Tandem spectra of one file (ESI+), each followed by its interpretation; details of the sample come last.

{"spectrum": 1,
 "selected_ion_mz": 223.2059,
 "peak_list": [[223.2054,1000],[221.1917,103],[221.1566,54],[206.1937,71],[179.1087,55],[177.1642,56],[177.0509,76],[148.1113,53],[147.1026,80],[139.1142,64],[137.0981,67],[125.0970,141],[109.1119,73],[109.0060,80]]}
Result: Best ion formula, uncertain: C15H27O+. Elutes at 9.7 min.

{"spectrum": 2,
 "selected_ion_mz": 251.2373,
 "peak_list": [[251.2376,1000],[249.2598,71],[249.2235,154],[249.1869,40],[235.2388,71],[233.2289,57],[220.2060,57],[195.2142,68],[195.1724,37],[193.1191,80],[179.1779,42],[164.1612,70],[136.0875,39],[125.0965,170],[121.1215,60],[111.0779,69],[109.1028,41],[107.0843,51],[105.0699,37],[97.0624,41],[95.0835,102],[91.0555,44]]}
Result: Best ion formula, uncertain: C17H31O+. Elutes at 9.8 min.

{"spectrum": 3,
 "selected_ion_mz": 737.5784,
 "peak_list": [[737.5711,240],[735.5540,69],[735.4261,72],[734.6327,65],[734.5681,146],[708.5113,122],[703.5801,71],[677.4219,96],[676.4591,60],[597.5180,57,"C35H69N2O5+"],[558.3995,68],[468.3088,51,"C22H47NO7P+"],[451.2854,70,"C22H44O7P+"],[383.3182,48],[383.2028,167],[381.3024,46],[380.2507,67],[378.2715,132],[361.2762,102],[337.1189,46],[282.2756,49],[271.0796,47],[253.0730,83],[185.0786,139],[184.0729,1000,"C5H15NO4P+"],[181.0519,49],[168.0789,183,"C5H15NO3P+"],[117.0910,71,"C6H13O2+"],[73.9111,69]]}
Result: Tentatively the lipid PC 31:0 (C39H78NO8P, [M+NH4]+). Elutes at 9.8 min.

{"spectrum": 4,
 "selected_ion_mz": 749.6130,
 "peak_list": [[749.6187,304,"C41H86N2O7P+ precursor"],[747.6136,59],[747.5673,65],[746.5703,48],[745.5838,30],[734.2630,28],[612.5309,38],[611.5430,136],[609.5133,62],[573.5289,37],[565.5601,31],[564.5306,36],[439.2028,36],[421.2724,30],[418.1105,32],[392.2916,35],[365.1305,31],[359.2595,111],[337.1089,34],[325.2733,30],[295.3087,77],[273.2698,47],[185.0769,48],[184.0749,1000],[169.0813,96],[168.0786,739,"C5H15NO3P+"],[150.0705,88],[144.1151,44],[144.0609,33],[106.8718,44]]}
Result: Tentatively the lipid SM 36:0;O3 (C41H85N2O7P, [M+H]+). Elutes at 9.8 min.

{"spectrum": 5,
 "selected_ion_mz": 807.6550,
 "peak_list": [[807.6540,237,"C44H92N2O8P+ precursor"],[805.7696,66],[805.6466,84],[805.5706,39],[805.5261,62],[805.4691,74],[805.0964,39],[804.6472,56],[804.4910,68],[787.6762,38],[701.4598,37],[619.5811,39],[575.5051,38],[535.3224,38],[515.2597,40],[489.3359,44],[429.2513,68],[321.1349,59],[300.3002,56],[238.1857,69],[196.0811,45],[185.0762,91],[184.0744,1000,"C5H15NO4P+"],[183.9446,59],[169.0878,51],[125.0000,81,"C2H6O4P+"]]}
Result: Best ion formula, uncertain: C44H92N2O8P+. Elutes at 9.8 min.

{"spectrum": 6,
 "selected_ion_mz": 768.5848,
 "peak_list": [[768.5938,201,"C44H83NO7P+ precursor"],[766.5814,100],[766.5148,66],[765.6351,59],[764.6411,95],[764.5046,78],[759.7755,67],[739.5364,44],[738.5307,66],[684.4861,42],[625.5065,72],[608.4199,66],[589.4224,42,"C32H62O7P+"],[587.5955,63],[575.4954,74],[489.3124,42],[435.2036,78],[414.2700,42],[413.2762,85],[408.2998,96],[407.2507,43],[381.2981,51,"C23H41O4+"],[375.1973,56],[361.2669,66],[355.2180,46],[282.2818,66,"C18H36NO+"],[241.1765,69],[213.1676,45],[204.0943,48],[191.1839,46],[185.0727,45],[184.0743,1000,"C5H15NO4P+"],[168.0794,240,"C5H15NO3P+"],[161.1379,68],[150.0743,60],[112.9680,66]]}
Result: Tentatively the lipid PC O-36:4 (C44H82NO7P, [M+H]+). This scan alone may not settle the call. Elutes at 9.8 min.

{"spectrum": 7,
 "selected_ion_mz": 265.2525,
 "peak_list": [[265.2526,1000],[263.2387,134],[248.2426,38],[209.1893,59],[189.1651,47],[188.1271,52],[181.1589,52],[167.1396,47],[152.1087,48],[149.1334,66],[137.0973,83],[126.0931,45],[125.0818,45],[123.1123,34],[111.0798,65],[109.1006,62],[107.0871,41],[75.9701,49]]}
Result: Best ion formula, uncertain: C18H33O+. Elutes at 9.9 min.

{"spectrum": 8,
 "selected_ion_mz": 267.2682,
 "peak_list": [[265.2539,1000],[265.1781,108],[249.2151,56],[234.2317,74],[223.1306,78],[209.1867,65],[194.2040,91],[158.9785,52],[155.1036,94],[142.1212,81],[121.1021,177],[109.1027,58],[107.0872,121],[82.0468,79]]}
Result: Best ion formula, uncertain: C18H35O+. Elutes at 9.9 min.

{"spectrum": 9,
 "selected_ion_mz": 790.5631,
 "peak_list": [[790.5638,66],[306.2121,21],[185.0757,122],[184.0740,1000,"C5H15NO4P+"],[183.9932,20],[168.0796,89,"C5H15NO3P+"],[119.0989,22]]}
Result: Likely the lipid PC 34:2;O2 (C42H80NO10P, [M+H]+). Elutes at 9.9 min.

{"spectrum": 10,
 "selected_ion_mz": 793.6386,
 "peak_list": [[793.6442,255,"C43H90N2O8P+ precursor"],[791.5558,25],[790.6376,25],[790.5721,21],[612.5349,23],[611.5331,30],[544.3365,22],[205.1095,21],[185.0790,69],[184.0740,1000,"C5H15NO4P+"],[168.0774,48,"C5H15NO3P+"],[166.0634,22],[124.9984,30],[104.1073,25],[45.0324,20]]}
Result: Likely formula C43H86NO8P ([M+NH4]+, ion C43H90N2O8P+). Likely class: Glycerophospholipids. Elutes at 9.9 min.

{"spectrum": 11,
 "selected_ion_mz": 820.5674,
 "peak_list": [[820.5723,272,"C43H83NO11P+ precursor"],[818.6057,105],[818.3643,24],[817.5138,27],[658.6200,31],[657.6206,105],[656.6174,154,"C40H82NO5+"],[639.6199,45],[638.6058,27],[630.3616,21],[479.2678,20],[376.1439,22],[364.2135,22],[295.2010,33],[286.2746,21],[282.2753,33],[277.1796,27],[272.2531,38],[268.2600,23],[255.2642,30],[250.2549,39],[224.2383,21],[196.0768,21],[186.0808,45],[185.0781,51],[184.0739,1000,"C5H15NO4P+"],[179.9851,25],[168.0794,50,"C5H15NO3P+"],[156.1459,23],[104.1074,43,"C5H14NO+"]]}
Result: Best ion formula, uncertain: C43H83NO11P+. This scan alone may not settle the call. Elutes at 9.9 min.

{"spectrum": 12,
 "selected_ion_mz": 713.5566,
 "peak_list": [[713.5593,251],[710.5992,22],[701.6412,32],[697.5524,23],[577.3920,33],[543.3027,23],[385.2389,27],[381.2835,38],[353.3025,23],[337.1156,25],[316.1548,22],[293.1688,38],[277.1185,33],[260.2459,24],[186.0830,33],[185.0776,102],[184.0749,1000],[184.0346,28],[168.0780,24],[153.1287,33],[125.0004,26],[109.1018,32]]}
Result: Best ion formula, uncertain: C40H78N2O6P+. Likely class: Sphingolipids. Elutes at 9.9 min.

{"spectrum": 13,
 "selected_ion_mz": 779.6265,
 "peak_list": [[779.6279,159,"C42H88N2O8P+ precursor"],[777.6501,53],[777.5736,66],[764.5312,25],[750.5380,48],[674.3381,37],[609.5239,32],[591.5683,55],[551.3519,26],[501.2855,22],[500.2817,50],[469.2960,23],[465.3147,23],[419.2179,32],[392.2882,30],[359.2530,43],[333.1640,30],[186.0742,21],[185.0752,96],[184.0729,1000,"C5H15NO4P+"],[184.0226,34],[169.0865,40],[168.0800,45],[155.1903,32],[104.1076,28],[92.0402,36]]}
Result: Tentatively the lipid PC 34:0 (C42H84NO8P, [M+NH4]+). This scan alone may not settle the call. Elutes at 10.0 min.

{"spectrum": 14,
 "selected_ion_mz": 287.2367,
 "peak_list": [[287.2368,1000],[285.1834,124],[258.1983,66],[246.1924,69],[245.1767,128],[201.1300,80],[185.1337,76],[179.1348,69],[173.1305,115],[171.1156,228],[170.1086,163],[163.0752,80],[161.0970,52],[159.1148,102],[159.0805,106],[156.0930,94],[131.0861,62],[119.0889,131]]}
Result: Likely formula C20H30O ([M+H]+, ion C20H31O+). Elutes at 10.0 min.

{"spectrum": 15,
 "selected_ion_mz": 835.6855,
 "peak_list": [[835.6896,291,"C46H96N2O8P+ precursor"],[833.6732,44],[833.5608,45],[832.5767,43],[832.5325,33],[656.5048,37],[653.5355,55],[652.5485,44],[497.1665,49],[393.1995,44],[367.1883,44],[277.1746,44,"C12H25N2O5+"],[236.2338,32],[185.0780,53],[184.0744,1000,"C5H15NO4P+"],[173.1338,51,"C13H17+"],[166.0610,44],[161.1631,46],[145.0500,50,"C6H9O4+"],[125.0000,46,"C2H6O4P+"],[123.0464,51],[91.0545,48,"C7H7+"]]}
Result: Likely formula C46H95N2O8P ([M+H]+, ion C46H96N2O8P+). Elutes at 10.2 min.

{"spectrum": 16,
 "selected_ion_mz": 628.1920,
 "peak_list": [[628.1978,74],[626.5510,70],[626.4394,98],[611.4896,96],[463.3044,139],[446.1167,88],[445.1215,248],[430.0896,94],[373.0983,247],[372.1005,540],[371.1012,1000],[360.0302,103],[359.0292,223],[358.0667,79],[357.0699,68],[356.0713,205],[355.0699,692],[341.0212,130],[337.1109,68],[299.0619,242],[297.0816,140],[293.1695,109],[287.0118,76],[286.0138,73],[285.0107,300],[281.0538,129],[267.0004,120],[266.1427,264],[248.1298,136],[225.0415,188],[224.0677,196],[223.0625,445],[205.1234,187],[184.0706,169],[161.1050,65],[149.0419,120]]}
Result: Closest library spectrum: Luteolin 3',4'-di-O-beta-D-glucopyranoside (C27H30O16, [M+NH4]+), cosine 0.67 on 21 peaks; too weak to name it. Formula: undetermined. Elutes at 10.2 min.

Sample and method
Species: Tunicata
MS platform: Bruker Maxis qTOF
Preparation in this study: Tunicate extracts analysed on a Bruker Maxis qTOF mass spectrometer.
Study design: Extracts of South African tunicates were profiled by LC-MS/MS for molecular networking. The runs are individual collected specimens with no designed comparison.
Method: Bruker Maxis qTOF
Material: tunicate extract
Setting: South Africa marine collection
Data set: South African Tunicate Collection
